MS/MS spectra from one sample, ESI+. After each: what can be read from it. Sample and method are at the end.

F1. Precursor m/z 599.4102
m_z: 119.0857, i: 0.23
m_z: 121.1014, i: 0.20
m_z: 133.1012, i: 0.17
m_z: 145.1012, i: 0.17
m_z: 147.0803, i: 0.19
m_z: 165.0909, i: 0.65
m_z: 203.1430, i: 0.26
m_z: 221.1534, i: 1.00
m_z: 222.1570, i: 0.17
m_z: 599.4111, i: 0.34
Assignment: Best ion formula, uncertain: C40H55O4+. (p = 0.81). Retention time: 5.3 min.
Peak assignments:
m/z 119.0857 C9H11+
m/z 121.1014 C9H13+
m/z 133.1012 C10H13+
m/z 145.1012 C11H13+
m/z 147.0803 C10H11O+
m/z 165.0909 C10H13O2+
m/z 203.1430 C14H19O+
m/z 221.1534 C14H21O2+
m/z 599.4111 precursor

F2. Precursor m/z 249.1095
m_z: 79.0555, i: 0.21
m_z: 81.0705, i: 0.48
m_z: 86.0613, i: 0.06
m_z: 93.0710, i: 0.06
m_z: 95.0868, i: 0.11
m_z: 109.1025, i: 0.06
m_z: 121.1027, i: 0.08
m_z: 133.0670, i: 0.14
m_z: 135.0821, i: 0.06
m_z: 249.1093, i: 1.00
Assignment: Best ion formula, uncertain: C12H18NaO4+. Retention time: 5.0 min.

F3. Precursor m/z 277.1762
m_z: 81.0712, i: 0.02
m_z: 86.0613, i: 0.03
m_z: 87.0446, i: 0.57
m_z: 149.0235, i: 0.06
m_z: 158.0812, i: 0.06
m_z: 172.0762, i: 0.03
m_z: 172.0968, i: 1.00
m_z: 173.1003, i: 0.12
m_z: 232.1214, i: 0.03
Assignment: Best ion formula, uncertain: C12H25N2O5+. (p = 0.90). Retention time: 4.7 min.
Peak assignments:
m/z 87.0446 C4H7O2+ (loss of C8H18N2O3)
m/z 149.0235 C8H5O3+ (loss of C4H20N2O2)
m/z 158.0812 C7H12NO3+ (loss of C5H13NO2)
m/z 172.0968 C8H14NO3+ (loss of C4H11NO2)

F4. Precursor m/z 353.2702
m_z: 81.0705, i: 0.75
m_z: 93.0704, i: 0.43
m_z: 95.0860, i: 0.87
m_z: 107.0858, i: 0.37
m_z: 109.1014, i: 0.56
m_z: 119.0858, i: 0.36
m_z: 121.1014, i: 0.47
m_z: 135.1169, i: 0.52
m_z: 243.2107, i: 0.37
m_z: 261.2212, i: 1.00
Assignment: A weak lead: MG 18:3, C21H36O4, [M+H]+. (p = 0.51). Retention time: 5.3 min.
Peak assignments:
m/z 81.0705 C6H9+
m/z 93.0704 C7H9+
m/z 95.0860 C7H11+
m/z 107.0858 C8H11+
m/z 109.1014 C8H13+
m/z 119.0858 C9H11+
m/z 121.1014 C9H13+
m/z 135.1169 C10H15+
m/z 243.2107 C18H27+ (loss of C3H10O4)
m/z 261.2212 C18H29O+ (loss of C3H8O3)

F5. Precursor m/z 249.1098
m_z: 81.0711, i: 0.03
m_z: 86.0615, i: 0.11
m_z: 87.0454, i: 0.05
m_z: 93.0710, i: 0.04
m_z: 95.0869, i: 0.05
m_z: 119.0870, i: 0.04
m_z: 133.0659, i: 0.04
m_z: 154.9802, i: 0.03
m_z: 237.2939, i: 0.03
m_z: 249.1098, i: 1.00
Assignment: Best ion formula, uncertain: C12H18NaO4+. This scan alone may not settle the call. Retention time: 4.8 min.

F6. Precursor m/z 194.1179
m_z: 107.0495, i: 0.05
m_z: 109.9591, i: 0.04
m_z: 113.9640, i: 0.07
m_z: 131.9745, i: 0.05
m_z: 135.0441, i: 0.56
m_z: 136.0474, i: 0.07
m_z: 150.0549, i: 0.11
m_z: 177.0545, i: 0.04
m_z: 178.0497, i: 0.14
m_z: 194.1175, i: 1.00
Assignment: Likely formula C11H15NO2 ([M+H]+, ion C11H16NO2+). (p = 0.72). Retention time: 4.6 min.
Peak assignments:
m/z 107.0495 C7H7O+ (loss of C4H9NO)
m/z 135.0441 C8H7O2+ (loss of C3H9N)
m/z 150.0549 C8H8NO2+ (loss of C3H8)
m/z 194.1175 precursor

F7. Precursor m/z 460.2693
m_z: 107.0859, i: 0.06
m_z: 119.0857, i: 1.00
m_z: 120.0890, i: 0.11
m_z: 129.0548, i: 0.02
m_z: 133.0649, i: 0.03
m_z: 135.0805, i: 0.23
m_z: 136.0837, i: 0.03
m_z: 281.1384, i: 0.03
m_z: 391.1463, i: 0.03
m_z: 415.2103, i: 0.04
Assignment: Likely formula C26H34O6 ([M+NH4]+, ion C26H38NO6+). This scan alone may not settle the call. (p = 0.76). Retention time: 5.0 min.
Peak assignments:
m/z 107.0859 C8H11+
m/z 119.0857 C9H11+
m/z 135.0805 C9H11O+

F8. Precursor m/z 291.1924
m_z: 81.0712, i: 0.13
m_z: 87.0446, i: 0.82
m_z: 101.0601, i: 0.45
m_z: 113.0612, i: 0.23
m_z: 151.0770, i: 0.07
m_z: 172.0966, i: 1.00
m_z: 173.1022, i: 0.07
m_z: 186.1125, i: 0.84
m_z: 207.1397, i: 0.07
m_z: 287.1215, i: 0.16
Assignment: By mass alone: 101.0601 C5H9O2+, 87.0446 C4H7O2+. No confident formula. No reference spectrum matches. Retention time: 4.6 min.

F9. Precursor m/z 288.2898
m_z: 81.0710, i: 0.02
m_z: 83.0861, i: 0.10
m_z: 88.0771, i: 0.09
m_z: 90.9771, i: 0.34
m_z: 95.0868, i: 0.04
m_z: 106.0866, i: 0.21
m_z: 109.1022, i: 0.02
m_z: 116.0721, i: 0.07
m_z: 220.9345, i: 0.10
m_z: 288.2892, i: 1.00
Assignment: Composition C17H38NO2+; not identified further. Retention time: 4.5 min.

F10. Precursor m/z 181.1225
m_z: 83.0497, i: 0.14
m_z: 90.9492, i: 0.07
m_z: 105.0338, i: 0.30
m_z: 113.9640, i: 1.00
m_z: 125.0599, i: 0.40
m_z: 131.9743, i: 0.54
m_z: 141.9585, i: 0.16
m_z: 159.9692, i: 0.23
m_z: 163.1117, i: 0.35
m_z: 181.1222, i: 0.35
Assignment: Composition C11H17O2+; not identified further. This scan alone may not settle the call. Much of the strong signal is not assigned to this ion. Retention time: 4.7 min.

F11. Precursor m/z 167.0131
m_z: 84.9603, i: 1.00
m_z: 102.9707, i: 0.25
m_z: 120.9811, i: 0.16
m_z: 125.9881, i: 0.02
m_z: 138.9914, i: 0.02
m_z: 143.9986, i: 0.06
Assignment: Likely inorganic or metal-containing ion. (p = 0.80). Retention time: 4.7 min.

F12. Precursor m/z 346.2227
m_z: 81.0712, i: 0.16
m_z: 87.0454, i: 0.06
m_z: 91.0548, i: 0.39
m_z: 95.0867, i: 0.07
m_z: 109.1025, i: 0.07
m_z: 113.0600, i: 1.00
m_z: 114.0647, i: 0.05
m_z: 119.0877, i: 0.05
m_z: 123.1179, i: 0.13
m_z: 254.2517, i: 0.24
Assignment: Likely formula C17H28O6 ([M+NH4]+, ion C17H32NO6+). (p = 0.73). Retention time: 4.6 min.
Candidates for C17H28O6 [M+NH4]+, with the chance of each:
C=C(C)C(=O)OCCOCCCCCOCCOC(=O)C(=C)C (in silico), p=0.08
C=C(C)C(=O)OCCOCC(C)(C)COCCOC(=O)C(=C)C, p=0.03
something else, p=0.89
Peak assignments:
m/z 91.0548 C7H7+
m/z 113.0600 C6H9O2+
m/z 123.1179 C9H15+

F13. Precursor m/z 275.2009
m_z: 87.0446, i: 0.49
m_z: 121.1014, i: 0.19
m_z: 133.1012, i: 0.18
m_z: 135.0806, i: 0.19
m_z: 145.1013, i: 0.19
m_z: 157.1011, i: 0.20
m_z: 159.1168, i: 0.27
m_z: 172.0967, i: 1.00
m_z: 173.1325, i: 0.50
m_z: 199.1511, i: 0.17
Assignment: Likely formula C18H26O2 ([M+H]+, ion C18H27O2+). (p = 0.73). Retention time: 4.8 min.
Peak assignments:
m/z 87.0446 C4H7O2+ (loss of C14H20)
m/z 121.1014 C9H13+ (loss of C9H14O2)
m/z 133.1012 C10H13+ (loss of C8H14O2)
m/z 135.0806 C9H11O+ (loss of C9H16O)
m/z 145.1013 C11H13+ (loss of C7H14O2)
m/z 157.1011 C12H13+ (loss of C6H14O2)
m/z 159.1168 C12H15+ (loss of C6H12O2)
m/z 173.1325 C13H17+ (loss of C5H10O2)

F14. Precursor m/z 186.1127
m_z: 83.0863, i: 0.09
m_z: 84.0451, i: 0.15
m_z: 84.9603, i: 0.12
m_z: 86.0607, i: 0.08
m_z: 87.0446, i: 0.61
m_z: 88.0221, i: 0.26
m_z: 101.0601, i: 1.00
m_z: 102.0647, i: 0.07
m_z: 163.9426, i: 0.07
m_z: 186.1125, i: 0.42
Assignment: Best ion formula, uncertain: C9H16NO3+. (p = 0.78). Retention time: 4.6 min.
Peak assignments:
m/z 83.0863 C6H11+ (loss of C3H5NO3)
m/z 84.0451 C4H6NO+ (loss of C5H10O2)
m/z 86.0607 C4H8NO+ (loss of C5H8O2)
m/z 87.0446 C4H7O2+ (loss of C5H9NO)
m/z 101.0601 C5H9O2+ (loss of C4H7NO)
m/z 186.1125 precursor

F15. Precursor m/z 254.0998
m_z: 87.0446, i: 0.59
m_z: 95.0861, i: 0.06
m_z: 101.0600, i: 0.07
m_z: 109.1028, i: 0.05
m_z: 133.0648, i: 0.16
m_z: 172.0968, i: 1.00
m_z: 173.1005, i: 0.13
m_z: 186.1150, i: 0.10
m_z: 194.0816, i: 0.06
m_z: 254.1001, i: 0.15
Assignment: Tentatively 2-[acetyl(2-acetyloxyethyl)amino]ethyl acetate, CC(=O)OCCN(CCOC(C)=O)C(C)=O (C10H17NO5, [M+Na]+). (p = 0.62). Retention time: 4.8 min.
Candidates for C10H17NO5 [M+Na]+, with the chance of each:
2-[acetyl(2-acetyloxyethyl)amino]ethyl acetate, CC(=O)OCCN(CCOC(C)=O)C(C)=O, p=0.62
something else, p=0.38
Peak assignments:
m/z 87.0446 C4H7O2+ (loss of C6H10NNaO3)
m/z 95.0861 C7H11+ (loss of C3H6NNaO5)
m/z 101.0600 C5H9O2+ (loss of C5H8NNaO3)
m/z 133.0648 C9H9O+ (loss of CH8NNaO4)
m/z 172.0968 C8H14NO3+ (loss of C2H3NaO2)
m/z 194.0816 C10H12NO3+ (loss of H5NaO2)
m/z 254.1001 precursor

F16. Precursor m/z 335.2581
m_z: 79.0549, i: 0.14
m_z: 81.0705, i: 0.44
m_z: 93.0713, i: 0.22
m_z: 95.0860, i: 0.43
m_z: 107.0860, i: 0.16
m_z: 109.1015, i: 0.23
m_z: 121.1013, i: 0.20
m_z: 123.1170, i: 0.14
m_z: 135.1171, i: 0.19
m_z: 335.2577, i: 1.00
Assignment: A weak lead: MG 18:3, C21H36O4, [M+H-H2O]+. (p = 0.51). Retention time: 4.9 min.
Peak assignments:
m/z 79.0549 C6H7+
m/z 81.0705 C6H9+
m/z 95.0860 C7H11+
m/z 107.0860 C8H11+
m/z 109.1015 C8H13+
m/z 121.1013 C9H13+
m/z 123.1170 C9H15+
m/z 135.1171 C10H15+
m/z 335.2577 precursor

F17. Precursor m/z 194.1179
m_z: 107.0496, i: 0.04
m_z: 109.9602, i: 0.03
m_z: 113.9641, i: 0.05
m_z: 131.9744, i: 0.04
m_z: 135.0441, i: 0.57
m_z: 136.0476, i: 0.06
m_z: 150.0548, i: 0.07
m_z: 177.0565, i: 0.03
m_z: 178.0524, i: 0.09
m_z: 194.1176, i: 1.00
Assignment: Likely formula C11H15NO2 ([M+H]+, ion C11H16NO2+). (p = 0.72). Retention time: 4.5 min.
Peak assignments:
m/z 107.0496 C7H7O+ (loss of C4H9NO)
m/z 135.0441 C8H7O2+ (loss of C3H9N)
m/z 150.0548 C8H8NO2+ (loss of C3H8)
m/z 194.1176 precursor

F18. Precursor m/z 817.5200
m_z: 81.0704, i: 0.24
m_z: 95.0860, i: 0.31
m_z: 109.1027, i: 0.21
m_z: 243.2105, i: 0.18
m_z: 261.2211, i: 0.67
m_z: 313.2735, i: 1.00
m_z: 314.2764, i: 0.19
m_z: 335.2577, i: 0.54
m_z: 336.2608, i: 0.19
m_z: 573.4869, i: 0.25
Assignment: By mass alone: 95.0860 C7H11+, 81.0704 C6H9+. No confident formula. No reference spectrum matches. Retention time: 5.0 min.

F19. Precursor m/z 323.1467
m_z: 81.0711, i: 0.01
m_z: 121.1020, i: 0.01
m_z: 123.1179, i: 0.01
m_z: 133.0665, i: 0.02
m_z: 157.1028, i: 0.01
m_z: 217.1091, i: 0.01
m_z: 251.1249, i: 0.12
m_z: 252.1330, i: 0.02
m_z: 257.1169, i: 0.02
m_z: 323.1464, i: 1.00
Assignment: Best ion formula, uncertain: C15H24NaO6+. This scan alone may not settle the call. (p = 0.73). Retention time: 4.6 min.
Peak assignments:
m/z 121.1020 C9H13+
m/z 123.1179 C9H15+
m/z 251.1249 C12H20NaO4+ (loss of C3H4O2)
m/z 323.1464 precursor

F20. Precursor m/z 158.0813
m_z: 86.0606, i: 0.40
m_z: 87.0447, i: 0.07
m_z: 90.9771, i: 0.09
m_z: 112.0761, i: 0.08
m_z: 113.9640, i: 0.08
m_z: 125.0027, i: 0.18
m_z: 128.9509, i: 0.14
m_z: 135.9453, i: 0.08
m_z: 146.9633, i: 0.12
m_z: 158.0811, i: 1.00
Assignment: Likely inorganic or metal-containing ion. This scan alone may not settle the call. (p = 0.78). Retention time: 4.7 min.

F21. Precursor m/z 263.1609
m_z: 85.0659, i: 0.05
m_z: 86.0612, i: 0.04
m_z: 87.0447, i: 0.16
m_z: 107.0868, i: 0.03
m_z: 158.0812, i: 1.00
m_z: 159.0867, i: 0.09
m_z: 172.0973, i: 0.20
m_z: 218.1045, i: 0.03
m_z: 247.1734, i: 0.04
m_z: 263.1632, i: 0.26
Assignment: Best ion formula, uncertain: C11H23N2O5+. (p = 0.80). Retention time: 4.7 min.
Candidates, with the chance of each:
NCCOCCOCCNC(=O)CCCC(=O)O as [M+H]+, p=0.06
2-(butanoylamino)-5-ethoxy-5-oxopentanoic acid, CCCC(=O)NC(CCC(=O)OCC)C(=O)O as [M+NH4]+, p=0.06
something else, p=0.88
Peak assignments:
m/z 85.0659 C5H9O+ (loss of C6H14N2O4)
m/z 87.0447 C4H7O2+ (loss of C7H16N2O3)
m/z 158.0812 C7H12NO3+ (loss of C4H11NO2)
m/z 172.0973 C8H14NO3+ (loss of C3H9NO2)
m/z 263.1632 precursor

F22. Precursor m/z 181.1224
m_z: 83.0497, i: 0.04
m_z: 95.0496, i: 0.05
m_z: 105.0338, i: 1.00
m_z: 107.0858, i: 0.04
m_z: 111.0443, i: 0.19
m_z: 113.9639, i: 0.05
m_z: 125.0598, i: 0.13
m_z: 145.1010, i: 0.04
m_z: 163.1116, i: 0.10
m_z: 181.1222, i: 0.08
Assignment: Likely formula C11H16O2 ([M+H]+, ion C11H17O2+). Much of the strong signal is not assigned to this ion. Retention time: 5.0 min.

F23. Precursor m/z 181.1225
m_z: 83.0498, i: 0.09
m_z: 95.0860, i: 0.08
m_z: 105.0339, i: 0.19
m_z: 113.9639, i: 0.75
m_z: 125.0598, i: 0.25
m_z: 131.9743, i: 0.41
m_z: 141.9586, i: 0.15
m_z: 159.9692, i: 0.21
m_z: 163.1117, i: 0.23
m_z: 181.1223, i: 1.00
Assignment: Composition C11H17O2+; not identified further. This scan alone may not settle the call. Much of the strong signal is not assigned to this ion. Retention time: 4.6 min.

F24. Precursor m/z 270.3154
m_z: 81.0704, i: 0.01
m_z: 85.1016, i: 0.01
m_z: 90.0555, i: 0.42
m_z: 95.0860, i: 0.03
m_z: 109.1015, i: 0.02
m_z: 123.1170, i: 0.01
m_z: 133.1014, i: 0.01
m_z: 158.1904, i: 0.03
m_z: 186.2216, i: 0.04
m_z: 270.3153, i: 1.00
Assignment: Composition C18H40N+; not identified further. Retention time: 5.2 min.

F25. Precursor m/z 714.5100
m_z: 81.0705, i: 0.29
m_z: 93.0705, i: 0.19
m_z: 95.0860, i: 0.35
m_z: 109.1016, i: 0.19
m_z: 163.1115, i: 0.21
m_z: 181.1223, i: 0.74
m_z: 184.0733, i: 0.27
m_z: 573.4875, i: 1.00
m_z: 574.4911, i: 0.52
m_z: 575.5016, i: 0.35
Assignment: Composition C39H73NO8P+; not identified further. Class: Glycerophospholipids. This scan alone may not settle the call. (p = 0.93). Retention time: 5.1 min.
Peak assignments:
m/z 81.0705 C6H9+
m/z 93.0705 C7H9+
m/z 95.0860 C7H11+
m/z 109.1016 C8H13+
m/z 163.1115 C11H15O+
m/z 181.1223 C11H17O2+
m/z 184.0733 C5H15NO4P+
m/z 573.4875 C37H65O4+ (loss of C2H8NO4P)

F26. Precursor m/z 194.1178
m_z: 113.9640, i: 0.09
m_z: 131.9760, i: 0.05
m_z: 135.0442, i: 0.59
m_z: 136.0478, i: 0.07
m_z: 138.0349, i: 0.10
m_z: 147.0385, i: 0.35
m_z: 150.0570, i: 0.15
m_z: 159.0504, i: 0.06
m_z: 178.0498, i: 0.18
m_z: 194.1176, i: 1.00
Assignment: Composition C11H16NO2+; not identified further. Retention time: 4.8 min.

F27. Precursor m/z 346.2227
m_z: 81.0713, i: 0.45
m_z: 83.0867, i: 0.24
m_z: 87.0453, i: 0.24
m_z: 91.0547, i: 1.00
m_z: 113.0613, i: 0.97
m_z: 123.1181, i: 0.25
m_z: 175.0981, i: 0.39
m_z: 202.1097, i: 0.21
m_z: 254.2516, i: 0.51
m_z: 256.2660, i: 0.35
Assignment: Best ion formula, uncertain: C17H32NO6+. Retention time: 4.7 min.

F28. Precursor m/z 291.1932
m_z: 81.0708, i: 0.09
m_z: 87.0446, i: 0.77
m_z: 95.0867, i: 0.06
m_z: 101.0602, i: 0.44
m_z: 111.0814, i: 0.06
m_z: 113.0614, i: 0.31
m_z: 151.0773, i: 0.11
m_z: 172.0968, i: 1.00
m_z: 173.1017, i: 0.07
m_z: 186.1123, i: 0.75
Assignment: Best ion formula, uncertain: C16H28NaO3+. This ion alone may not settle the call. Much of the strong signal is not assigned to this ion. Retention time: 4.5 min.

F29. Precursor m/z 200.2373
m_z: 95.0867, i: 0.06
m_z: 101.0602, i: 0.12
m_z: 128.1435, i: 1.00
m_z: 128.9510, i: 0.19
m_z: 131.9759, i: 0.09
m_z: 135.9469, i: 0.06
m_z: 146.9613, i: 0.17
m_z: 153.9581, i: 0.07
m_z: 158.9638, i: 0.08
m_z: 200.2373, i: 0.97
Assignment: Best ion formula, uncertain: C13H30N+. This spectrum alone may not be enough to confirm it. (p = 0.73). Retention time: 4.7 min.
Peak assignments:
m/z 128.1435 C8H18N+ (loss of C5H12)
m/z 200.2373 precursor

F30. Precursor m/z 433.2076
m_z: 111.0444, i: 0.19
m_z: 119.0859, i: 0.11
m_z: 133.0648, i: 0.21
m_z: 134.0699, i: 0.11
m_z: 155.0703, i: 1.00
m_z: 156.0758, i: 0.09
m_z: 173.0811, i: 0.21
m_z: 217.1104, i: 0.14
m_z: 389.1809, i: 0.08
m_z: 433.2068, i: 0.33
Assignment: Tentatively 1,4,7,14,17,20-hexaoxacyclohexacosane-8,13,21,26-tetrone, O=C1CCCCC(=O)OCCOCCOC(=O)CCCCC(=O)OCCOCCO1 (C20H32O10, [M+H]+). Class: Carboxylic acids and derivatives. (p = 0.63). Retention time: 4.8 min.
Candidates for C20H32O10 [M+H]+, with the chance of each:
1,4,7,14,17,20-hexaoxacyclohexacosane-8,13,21,26-tetrone, O=C1CCCCC(=O)OCCOCCOC(=O)CCCCC(=O)OCCOCCO1, p=0.63
something else, p=0.37
Peak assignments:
m/z 111.0444 C6H7O2+
m/z 119.0859 C9H11+
m/z 133.0648 C9H9O+
m/z 155.0703 C8H11O3+
m/z 173.0811 C8H13O4+
m/z 389.1809 C18H29O9+ (loss of C2H4O)
m/z 433.2068 precursor

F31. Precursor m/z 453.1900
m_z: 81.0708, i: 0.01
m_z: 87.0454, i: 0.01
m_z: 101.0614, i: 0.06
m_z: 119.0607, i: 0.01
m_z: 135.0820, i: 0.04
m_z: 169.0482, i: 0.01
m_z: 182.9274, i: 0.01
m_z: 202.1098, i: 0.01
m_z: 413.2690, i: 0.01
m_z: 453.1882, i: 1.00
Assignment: Best ion formula, uncertain: C24H30NaO7+. This scan alone may not settle the call. Retention time: 4.8 min.

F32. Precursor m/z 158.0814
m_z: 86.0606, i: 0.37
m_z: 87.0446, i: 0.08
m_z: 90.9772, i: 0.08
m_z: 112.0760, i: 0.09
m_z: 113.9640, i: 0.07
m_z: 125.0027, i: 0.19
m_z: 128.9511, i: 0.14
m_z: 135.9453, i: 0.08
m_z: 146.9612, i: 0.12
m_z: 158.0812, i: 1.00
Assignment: Composition C7H12NO3+; not identified further. This ion alone may not settle the call. Retention time: 4.5 min.

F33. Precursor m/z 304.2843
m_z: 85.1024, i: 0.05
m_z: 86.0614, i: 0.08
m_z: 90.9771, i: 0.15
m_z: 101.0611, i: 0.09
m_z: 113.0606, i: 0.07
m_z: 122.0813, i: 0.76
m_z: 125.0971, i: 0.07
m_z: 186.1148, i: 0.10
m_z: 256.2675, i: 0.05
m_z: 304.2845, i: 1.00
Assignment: Best ion formula, uncertain: C17H38NO3+. This scan alone may not settle the call. (p = 0.89). Retention time: 4.7 min.
Peak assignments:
m/z 85.1024 C6H13+
m/z 113.0606 C6H9O2+ (loss of C11H29NO)
m/z 122.0813 C4H12NO3+ (loss of C13H26)
m/z 125.0971 C8H13O+ (loss of C9H25NO2)
m/z 304.2845 precursor

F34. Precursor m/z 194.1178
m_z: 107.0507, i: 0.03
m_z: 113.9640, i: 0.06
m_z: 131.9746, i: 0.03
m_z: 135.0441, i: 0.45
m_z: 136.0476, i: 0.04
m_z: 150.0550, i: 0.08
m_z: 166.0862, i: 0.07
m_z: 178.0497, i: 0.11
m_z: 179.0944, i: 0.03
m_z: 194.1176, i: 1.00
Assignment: Likely formula C11H15NO2 ([M+H]+, ion C11H16NO2+). (p = 0.70). Retention time: 4.7 min.
Peak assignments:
m/z 135.0441 C8H7O2+ (loss of C3H9N)
m/z 150.0550 C8H8NO2+ (loss of C3H8)
m/z 166.0862 C9H12NO2+ (loss of C2H4)
m/z 194.1176 precursor

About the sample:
Organism: Zea mays
Acquired on: Q-Exactive
Health: infected
Method: Q-Exactive LC-MS/MS
Project: 3D-Maize I
Repository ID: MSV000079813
